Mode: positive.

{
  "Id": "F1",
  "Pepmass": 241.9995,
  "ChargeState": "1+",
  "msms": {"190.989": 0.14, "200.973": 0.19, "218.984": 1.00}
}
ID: Likely inorganic or metal-containing ion. Eluted at 39 s.

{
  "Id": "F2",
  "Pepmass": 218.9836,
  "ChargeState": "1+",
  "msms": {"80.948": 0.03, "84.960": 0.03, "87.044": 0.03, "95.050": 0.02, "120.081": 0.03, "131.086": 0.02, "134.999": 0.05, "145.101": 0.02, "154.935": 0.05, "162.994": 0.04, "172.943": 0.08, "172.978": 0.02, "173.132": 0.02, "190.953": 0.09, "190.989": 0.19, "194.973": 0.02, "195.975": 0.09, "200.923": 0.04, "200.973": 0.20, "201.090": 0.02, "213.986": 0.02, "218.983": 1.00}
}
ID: Likely inorganic or metal-containing ion. This scan alone may not settle the call. Eluted at 39 s.

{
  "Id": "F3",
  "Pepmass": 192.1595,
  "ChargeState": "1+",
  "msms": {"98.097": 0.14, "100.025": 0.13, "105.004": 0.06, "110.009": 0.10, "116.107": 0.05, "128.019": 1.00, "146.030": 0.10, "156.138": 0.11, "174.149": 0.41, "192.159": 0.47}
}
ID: The ion is C9H22NO3+. Much of the strong signal is not assigned to this ion. Eluted at 40 s.

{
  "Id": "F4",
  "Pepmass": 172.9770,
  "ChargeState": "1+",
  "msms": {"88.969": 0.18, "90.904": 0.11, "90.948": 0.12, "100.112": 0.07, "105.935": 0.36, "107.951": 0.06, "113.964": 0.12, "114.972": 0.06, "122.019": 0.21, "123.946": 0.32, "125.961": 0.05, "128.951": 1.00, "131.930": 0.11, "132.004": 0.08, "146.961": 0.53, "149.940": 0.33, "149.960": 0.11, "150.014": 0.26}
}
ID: Likely inorganic or metal-containing ion. Eluted at 46 s.

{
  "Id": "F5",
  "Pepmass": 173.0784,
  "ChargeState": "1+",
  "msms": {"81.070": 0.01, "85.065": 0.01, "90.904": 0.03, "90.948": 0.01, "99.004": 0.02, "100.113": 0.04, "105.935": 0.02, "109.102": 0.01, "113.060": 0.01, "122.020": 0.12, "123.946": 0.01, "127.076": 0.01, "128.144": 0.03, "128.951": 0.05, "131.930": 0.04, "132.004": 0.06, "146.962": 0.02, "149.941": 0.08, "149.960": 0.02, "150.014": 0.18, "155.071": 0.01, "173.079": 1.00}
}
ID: Ion formula probably C6H14NaO4+. This ion alone may not settle the call. Eluted at 58 s.

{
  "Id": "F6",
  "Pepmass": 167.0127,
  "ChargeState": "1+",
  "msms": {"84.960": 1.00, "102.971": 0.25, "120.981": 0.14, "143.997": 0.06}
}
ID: Likely inorganic or metal-containing ion. Eluted at 71 s.

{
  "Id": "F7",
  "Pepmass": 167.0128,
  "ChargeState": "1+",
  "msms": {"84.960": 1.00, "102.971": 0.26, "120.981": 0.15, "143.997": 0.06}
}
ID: Likely inorganic or metal-containing ion. Eluted at 97 s.

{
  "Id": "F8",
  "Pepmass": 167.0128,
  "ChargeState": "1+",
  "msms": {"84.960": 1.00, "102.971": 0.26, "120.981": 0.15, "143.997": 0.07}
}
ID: Likely inorganic or metal-containing ion. Eluted at 135 s.

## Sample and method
Source given for the study: environmental samples
Mass spectrometer: Q Exactive
Preparation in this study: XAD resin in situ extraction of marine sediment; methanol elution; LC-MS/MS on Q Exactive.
Sample metadata: extract: XAD resin in situ extraction; material: marine sediment
Study: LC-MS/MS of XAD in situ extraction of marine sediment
